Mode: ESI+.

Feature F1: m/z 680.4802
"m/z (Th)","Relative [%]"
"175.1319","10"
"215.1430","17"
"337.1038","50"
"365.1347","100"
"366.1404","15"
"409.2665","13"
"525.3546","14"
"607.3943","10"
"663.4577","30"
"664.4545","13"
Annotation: Tentative composition C42H67NO4P+. This scan alone may not settle the call. Retention time: 384 s.

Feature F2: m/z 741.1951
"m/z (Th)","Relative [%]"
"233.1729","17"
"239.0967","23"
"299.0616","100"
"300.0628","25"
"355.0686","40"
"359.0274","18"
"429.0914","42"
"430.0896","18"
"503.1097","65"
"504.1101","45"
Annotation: Likely siloxane background ion. Confidence 0.95. Retention time: 385 s.

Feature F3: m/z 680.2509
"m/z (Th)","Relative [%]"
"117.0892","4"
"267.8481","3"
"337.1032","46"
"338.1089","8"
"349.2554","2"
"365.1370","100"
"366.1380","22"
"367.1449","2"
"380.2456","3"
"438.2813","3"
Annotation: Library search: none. Ranked ion formulas (unconfirmed): C39H38NO10+ (77% of fragment height); C30H43NNaO15+ (80% of fragment height); C32H42NO15+ (80% of fragment height). Retention time: 393 s.

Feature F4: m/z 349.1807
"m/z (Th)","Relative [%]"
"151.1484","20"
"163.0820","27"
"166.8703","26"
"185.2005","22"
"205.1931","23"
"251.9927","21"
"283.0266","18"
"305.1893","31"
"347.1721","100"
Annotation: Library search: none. No formula scored well. Mass differences fit CO2 to 305.1893. Fragments with one fitting formula: 151.1484 C11H19+. Retention time: 408 s.

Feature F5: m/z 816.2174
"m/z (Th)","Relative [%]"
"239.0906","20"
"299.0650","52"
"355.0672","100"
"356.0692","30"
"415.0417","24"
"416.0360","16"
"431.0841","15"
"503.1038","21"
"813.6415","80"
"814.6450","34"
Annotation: Likely siloxane background ion. This scan alone may not settle the call. Confidence 0.93. Retention time: 409 s.

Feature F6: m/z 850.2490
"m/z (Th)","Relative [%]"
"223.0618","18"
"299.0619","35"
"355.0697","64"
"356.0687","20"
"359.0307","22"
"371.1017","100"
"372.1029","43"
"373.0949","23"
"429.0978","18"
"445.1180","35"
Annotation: Likely siloxane background ion. This scan alone may not settle the call. Confidence 0.93. Retention time: 409 s.

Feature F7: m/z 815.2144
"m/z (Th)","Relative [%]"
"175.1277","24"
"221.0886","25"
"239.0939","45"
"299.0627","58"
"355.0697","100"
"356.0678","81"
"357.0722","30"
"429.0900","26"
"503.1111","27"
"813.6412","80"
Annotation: Likely siloxane background ion. This scan alone may not settle the call. Confidence 0.93. Retention time: 410 s.

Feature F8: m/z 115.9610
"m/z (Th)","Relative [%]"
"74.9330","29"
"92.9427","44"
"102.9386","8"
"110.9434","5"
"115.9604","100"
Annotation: Likely inorganic or metal-containing ion. Confidence 0.80. Retention time: 416 s.

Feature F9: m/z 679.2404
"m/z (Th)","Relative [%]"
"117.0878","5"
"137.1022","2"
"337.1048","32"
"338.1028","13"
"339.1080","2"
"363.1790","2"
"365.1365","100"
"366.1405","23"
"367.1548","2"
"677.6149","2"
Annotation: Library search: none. No formula scored well. Retention time: 421 s.

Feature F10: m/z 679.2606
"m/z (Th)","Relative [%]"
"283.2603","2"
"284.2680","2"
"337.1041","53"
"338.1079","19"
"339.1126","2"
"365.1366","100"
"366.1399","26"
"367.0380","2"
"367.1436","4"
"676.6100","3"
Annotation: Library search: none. Ranked ion formulas (unconfirmed): C33H43O15+ (84% of fragment height). Retention time: 429 s.

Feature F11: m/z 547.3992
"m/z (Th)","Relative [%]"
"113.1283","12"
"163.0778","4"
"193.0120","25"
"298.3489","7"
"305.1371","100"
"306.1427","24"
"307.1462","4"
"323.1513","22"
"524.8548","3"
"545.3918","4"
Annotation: [M+H]+ of C33H54O6; a weak lead is Tris(2-ethylhexyl)trimellitate, CCCCC(CC)COC(=O)c1ccc(C(=O)OCC(CC)CCCC)c(C(=O)OCC(CC)CCCC)c1 or something close to it. This scan alone may not settle the call. Confidence 0.54. Retention time: 431 s.
Candidates for C33H54O6 [M+H]+, with the chance of each: 34% Tris(2-ethylhexyl)trimellitate, CCCCC(CC)COC(=O)c1ccc(C(=O)OCC(CC)CCCC)c(C(=O)OCC(CC)CCCC)c1; 15% trioctyl benzene-1,2,4-tricarboxylate, CCCCCCCCOC(=O)c1ccc(C(=O)OCCCCCCCC)c(C(=O)OCCCCCCCC)c1; 4% CCCCCC(C)COC(=O)c1ccc(C(=O)OCCC(C)CCCC)c(C(=O)OCCCCC(C)CC)c1; 4% tris(2-methylheptyl) benzene-1,2,4-tricarboxylate, CCCCCC(C)COC(=O)c1ccc(C(=O)OCC(C)CCCCC)c(C(=O)OCC(C)CCCCC)c1; 3% trioctan-2-yl benzene-1,2,4-tricarboxylate, CCCCCCC(C)OC(=O)c1ccc(C(=O)OC(C)CCCCCC)c(C(=O)OC(C)CCCCCC)c1; 40% not listed
Peak formulas, by exact mass: 305.1371 = C17H21O5+; 193.0120 = C9H5O5+

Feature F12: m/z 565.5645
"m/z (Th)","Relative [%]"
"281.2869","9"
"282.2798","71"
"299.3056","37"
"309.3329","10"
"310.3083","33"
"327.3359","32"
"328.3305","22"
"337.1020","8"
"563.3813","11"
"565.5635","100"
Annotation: [M+H]+ of C36H72N2O2; a weak lead is N-[2-(hexadecanoylamino)ethyl]octadecanamide, CCCCCCCCCCCCCCCCCC(=O)NCCNC(=O)CCCCCCCCCCCCCCC or something close to it. This scan alone may not settle the call. Confidence 0.69. Retention time: 438 s.
Candidates for C36H72N2O2 [M+H]+, with the chance of each: 69% N-[2-(hexadecanoylamino)ethyl]octadecanamide, CCCCCCCCCCCCCCCCCC(=O)NCCNC(=O)CCCCCCCCCCCCCCC; 31% not listed
Peak formulas, by exact mass: 565.5635 = C36H73N2O2+ precursor; 327.3359 = C20H43N2O+; 310.3083 = C20H40NO+; 299.3056 = C18H39N2O+; 282.2798 = C18H36NO+

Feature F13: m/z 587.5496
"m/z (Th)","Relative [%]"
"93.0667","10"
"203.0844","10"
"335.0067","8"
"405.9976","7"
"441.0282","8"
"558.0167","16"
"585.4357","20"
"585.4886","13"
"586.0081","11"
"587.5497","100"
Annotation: Composition C36H72N2NaO2+; not identified further. Another ion of the same compound would help confirm this. Retention time: 444 s.

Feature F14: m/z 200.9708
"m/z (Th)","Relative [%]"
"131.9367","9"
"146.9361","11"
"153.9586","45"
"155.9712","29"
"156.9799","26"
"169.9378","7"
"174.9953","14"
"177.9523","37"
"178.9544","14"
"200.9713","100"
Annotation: Likely inorganic or metal-containing ion. This scan alone may not settle the call. Confidence 0.75. Retention time: 446 s.

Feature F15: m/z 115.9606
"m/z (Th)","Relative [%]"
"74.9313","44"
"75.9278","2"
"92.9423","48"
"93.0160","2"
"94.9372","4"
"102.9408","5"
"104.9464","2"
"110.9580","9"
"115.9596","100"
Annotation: Likely inorganic or metal-containing ion. Confidence 0.80. Retention time: 448 s.

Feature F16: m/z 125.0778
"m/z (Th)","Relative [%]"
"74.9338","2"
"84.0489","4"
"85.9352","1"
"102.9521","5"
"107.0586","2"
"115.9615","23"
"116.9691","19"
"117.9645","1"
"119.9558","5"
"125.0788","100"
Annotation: Likely inorganic or metal-containing ion. Confidence 0.80. Retention time: 449 s.

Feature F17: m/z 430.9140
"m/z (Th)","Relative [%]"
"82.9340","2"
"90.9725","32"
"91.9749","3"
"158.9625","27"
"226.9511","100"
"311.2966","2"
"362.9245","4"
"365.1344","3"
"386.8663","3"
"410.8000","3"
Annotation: Likely inorganic or metal-containing ion. Confidence 0.80. Retention time: 450 s.

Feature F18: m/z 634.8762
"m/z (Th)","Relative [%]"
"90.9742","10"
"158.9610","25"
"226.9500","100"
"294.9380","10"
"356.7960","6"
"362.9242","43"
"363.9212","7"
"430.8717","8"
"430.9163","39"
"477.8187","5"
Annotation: Likely inorganic or metal-containing ion. Confidence 0.80. Retention time: 450 s.

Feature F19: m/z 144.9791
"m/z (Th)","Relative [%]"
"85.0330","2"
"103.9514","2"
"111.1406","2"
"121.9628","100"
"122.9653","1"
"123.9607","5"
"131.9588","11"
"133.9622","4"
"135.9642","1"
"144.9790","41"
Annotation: Likely inorganic or metal-containing ion. Confidence 0.80. Retention time: 451 s.

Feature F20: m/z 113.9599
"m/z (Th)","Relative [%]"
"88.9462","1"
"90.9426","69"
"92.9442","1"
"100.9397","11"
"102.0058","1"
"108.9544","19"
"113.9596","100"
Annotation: Likely inorganic or metal-containing ion. Confidence 0.80. Retention time: 453 s.

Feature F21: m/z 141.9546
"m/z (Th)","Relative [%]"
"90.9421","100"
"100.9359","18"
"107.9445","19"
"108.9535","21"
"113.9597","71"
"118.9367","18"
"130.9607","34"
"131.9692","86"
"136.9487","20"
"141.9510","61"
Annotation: Likely inorganic or metal-containing ion. Confidence 0.80. Retention time: 457 s.

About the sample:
Mass spectrometer: maXis
Run type: blank
Title: DrugMetabolism
Keywords: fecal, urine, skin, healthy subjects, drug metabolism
